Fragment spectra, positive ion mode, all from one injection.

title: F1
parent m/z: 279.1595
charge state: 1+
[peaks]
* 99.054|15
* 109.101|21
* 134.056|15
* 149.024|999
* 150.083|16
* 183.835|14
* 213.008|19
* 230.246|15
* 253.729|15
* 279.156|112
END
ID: Tentatively Dibutyl phthalate, CCCCOC(=O)c1ccccc1C(=O)OCCCC or a related isomer (C16H22O4, [M+H]+). Class: Benzene and substituted derivatives. Retention time: 13.1 min.
Annotated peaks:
149.024 C8H5O3+ (loss of C8H18O)
Ranked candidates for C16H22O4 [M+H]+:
Dibutyl phthalate, CCCCOC(=O)c1ccccc1C(=O)OCCCC (0.52)
Diisobutyl phthalate, CC(C)COC(=O)c1ccccc1C(=O)OCC(C)C (0.07)
Octyl hydrogen phthalate, CCCCCCCCOC(=O)c1ccccc1C(=O)O (0.05)
other (0.36)

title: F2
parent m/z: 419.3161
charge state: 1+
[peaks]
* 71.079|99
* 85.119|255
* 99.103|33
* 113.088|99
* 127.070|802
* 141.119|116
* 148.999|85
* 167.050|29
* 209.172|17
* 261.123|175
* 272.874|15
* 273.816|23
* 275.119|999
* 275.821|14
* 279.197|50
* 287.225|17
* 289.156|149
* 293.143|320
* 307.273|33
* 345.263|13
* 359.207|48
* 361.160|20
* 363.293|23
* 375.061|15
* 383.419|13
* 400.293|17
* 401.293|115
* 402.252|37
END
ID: Ion formula C26H43O4+; adduct and structure open. A better scan would help confirm this. Some main peaks are unassigned, so the spectrum may be mixed. Retention time: 13.2 min.

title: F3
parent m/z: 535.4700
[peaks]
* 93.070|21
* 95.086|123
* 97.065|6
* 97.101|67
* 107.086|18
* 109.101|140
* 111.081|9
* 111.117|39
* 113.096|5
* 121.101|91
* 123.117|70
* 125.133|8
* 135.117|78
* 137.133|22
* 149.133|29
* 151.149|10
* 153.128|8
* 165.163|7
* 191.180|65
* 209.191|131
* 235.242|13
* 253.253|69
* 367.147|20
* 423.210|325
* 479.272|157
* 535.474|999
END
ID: Best ion formula, uncertain: C34H63O4+. A better scan would help confirm this. Retention time: 13.3 min.
Annotated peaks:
93.070 C7H9+
95.086 C7H11+
97.101 C7H13+
107.086 C8H11+
109.101 C8H13+
111.117 C8H15+
121.101 C9H13+
123.117 C9H15+
135.117 C10H15+
137.133 C10H17+
149.133 C11H17+
191.180 C14H23+
209.191 C14H25O+
235.242 C17H31+
253.253 C17H33O+
535.474 C34H63O4+ precursor

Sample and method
Mass spectrometer: LTQ Velos ETD
Preparation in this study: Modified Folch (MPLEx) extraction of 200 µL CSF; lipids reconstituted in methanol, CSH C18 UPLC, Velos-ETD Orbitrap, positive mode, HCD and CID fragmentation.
Run type: pooled QC
Method: lipidomics LC-MS/MS positive mode
Title: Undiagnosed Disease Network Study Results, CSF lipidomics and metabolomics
